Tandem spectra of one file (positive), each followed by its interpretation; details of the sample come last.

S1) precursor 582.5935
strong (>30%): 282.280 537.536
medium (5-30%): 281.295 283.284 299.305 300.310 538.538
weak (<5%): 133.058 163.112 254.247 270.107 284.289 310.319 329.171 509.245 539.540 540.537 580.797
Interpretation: Tentatively N-[2-(hexadecanoylamino)ethyl]octadecanamide, CCCCCCCCCCCCCCCCCC(=O)NCCNC(=O)CCCCCCCCCCCCCCC or a related isomer (C36H72N2O2, [M+NH4]+). Elutes at 877 s.
Structure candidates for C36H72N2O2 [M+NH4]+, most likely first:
  N-[2-(hexadecanoylamino)ethyl]octadecanamide, CCCCCCCCCCCCCCCCCC(=O)NCCNC(=O)CCCCCCCCCCCCCCC 0.70
  something else 0.30
Assigned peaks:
  m/z 281.295 C18H37N2+
  m/z 282.280 C18H36NO+
  m/z 299.305 C18H39N2O+
  m/z 537.536 C34H69N2O2+ (loss of C2H7N)

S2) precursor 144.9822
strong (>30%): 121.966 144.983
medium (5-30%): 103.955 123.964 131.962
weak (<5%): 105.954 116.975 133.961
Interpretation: Likely inorganic or metal-containing ion. Elutes at 880 s.

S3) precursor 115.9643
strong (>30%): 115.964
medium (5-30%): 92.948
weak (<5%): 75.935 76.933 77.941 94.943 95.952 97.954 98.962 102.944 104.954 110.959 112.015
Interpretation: Likely inorganic or metal-containing ion. Elutes at 883 s.

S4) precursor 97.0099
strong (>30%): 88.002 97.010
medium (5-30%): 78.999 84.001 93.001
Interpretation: Best ion formula, uncertain: C2H3F2O2+. Elutes at 883 s.

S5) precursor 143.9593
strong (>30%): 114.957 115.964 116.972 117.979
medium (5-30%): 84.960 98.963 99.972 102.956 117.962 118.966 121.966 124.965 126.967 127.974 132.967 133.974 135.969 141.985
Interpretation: Likely inorganic or metal-containing ion. Elutes at 884 s.

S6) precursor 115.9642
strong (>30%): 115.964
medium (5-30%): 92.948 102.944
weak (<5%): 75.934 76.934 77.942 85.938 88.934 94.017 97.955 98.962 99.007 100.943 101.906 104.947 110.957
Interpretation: Likely inorganic or metal-containing ion. Elutes at 885 s.

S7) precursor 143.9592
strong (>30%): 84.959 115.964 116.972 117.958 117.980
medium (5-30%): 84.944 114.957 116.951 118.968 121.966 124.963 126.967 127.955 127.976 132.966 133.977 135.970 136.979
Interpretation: Likely inorganic or metal-containing ion. Elutes at 885 s.

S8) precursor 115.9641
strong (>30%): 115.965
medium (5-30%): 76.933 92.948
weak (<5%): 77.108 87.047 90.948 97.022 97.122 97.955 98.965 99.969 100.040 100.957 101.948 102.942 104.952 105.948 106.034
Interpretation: Likely inorganic or metal-containing ion. Elutes at 886 s.

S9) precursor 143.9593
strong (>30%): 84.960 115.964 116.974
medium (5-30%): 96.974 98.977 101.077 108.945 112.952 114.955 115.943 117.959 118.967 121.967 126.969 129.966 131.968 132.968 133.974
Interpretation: Likely inorganic or metal-containing ion. Elutes at 886 s.

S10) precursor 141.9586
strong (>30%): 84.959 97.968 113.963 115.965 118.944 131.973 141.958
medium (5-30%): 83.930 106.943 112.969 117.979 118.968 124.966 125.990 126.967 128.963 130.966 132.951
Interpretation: Likely inorganic or metal-containing ion. Elutes at 887 s.

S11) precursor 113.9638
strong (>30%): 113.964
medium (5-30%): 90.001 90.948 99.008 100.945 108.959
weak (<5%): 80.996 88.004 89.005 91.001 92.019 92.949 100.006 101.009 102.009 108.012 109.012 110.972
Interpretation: Likely inorganic or metal-containing ion. Elutes at 888 s.

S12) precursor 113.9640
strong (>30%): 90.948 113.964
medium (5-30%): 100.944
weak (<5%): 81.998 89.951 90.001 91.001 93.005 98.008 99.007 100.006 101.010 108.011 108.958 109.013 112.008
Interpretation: Likely inorganic or metal-containing ion. Elutes at 889 s.

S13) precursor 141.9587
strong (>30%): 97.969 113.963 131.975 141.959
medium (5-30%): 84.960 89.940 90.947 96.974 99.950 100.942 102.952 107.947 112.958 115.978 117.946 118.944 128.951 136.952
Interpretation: Likely inorganic or metal-containing ion. Elutes at 889 s.

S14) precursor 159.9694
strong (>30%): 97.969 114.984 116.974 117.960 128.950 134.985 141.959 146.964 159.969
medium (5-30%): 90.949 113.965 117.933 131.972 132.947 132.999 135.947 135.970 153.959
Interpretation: Likely inorganic or metal-containing ion. Elutes at 889 s.

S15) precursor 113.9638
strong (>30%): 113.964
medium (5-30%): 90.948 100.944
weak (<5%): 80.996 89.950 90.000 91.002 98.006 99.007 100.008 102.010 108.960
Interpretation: Likely inorganic or metal-containing ion. Elutes at 890 s.

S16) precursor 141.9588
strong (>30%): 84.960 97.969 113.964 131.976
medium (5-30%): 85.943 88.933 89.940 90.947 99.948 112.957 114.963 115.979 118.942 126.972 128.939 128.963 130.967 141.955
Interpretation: Likely inorganic or metal-containing ion. Elutes at 890 s.

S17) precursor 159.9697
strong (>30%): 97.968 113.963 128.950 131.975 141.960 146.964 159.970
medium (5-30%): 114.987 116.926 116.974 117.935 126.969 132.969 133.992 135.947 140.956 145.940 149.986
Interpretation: Likely inorganic or metal-containing ion. Elutes at 890 s.

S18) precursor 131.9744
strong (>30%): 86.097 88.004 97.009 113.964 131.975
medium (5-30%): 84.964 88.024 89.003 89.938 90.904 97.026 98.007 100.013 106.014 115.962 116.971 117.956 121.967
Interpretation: Best ion formula, uncertain: C3H2NO3S+. This scan alone may not settle the call. Elutes at 891 s.

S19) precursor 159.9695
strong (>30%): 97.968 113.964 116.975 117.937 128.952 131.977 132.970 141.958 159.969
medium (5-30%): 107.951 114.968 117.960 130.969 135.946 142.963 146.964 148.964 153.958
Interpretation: Likely inorganic or metal-containing ion. Elutes at 891 s.

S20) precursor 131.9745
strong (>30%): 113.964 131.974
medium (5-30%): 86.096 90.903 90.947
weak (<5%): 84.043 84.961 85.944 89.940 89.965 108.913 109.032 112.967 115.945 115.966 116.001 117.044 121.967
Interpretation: Likely inorganic or metal-containing ion. Elutes at 893 s.

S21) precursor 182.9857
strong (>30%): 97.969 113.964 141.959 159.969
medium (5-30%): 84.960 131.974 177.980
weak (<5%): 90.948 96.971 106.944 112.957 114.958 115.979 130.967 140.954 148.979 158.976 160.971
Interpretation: Likely inorganic or metal-containing ion. Elutes at 894 s.

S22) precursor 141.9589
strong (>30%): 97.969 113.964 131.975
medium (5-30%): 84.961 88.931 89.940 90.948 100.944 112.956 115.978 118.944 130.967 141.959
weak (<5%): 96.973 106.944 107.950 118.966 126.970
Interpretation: Likely inorganic or metal-containing ion. Elutes at 894 s.

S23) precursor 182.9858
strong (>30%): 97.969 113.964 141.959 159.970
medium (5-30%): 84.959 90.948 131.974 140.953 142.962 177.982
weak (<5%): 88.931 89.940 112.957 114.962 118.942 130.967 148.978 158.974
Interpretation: Likely inorganic or metal-containing ion. Elutes at 895 s.

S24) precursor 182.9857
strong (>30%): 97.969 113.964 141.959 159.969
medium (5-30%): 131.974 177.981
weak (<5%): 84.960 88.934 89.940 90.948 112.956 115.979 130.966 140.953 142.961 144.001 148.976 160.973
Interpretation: Likely inorganic or metal-containing ion. Elutes at 896 s.

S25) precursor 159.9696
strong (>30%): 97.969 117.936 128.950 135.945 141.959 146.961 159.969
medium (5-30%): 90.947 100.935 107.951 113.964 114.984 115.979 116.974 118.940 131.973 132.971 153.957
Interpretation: Likely inorganic or metal-containing ion. Elutes at 896 s.

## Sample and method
Organism: Homo sapiens
Mass spectrometer: maXis 4G
Preparation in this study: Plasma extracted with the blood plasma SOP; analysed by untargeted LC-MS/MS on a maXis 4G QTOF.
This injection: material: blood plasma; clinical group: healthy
Data set: Nobel twin study blood plasma
Accession: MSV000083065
